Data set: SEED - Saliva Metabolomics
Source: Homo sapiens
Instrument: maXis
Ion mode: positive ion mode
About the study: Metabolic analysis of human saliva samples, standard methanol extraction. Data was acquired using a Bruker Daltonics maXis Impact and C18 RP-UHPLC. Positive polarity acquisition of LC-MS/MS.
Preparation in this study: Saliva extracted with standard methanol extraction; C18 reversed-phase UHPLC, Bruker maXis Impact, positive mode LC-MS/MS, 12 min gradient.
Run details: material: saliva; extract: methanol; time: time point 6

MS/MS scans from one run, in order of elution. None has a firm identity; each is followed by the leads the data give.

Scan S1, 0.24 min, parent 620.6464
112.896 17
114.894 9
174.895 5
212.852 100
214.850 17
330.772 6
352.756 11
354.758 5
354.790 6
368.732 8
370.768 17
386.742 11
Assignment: Likely inorganic or metal-containing ion. Confidence 0.80.

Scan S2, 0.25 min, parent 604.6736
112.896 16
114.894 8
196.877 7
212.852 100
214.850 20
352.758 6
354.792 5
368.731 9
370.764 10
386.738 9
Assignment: Likely inorganic or metal-containing ion. Confidence 0.80.

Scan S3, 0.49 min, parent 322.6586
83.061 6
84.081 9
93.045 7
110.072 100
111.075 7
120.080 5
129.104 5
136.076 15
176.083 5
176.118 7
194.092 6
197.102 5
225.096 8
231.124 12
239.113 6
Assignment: Small ions: 84.081 C5H10N+, 83.061 C4H7N2+. No confident formula. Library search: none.
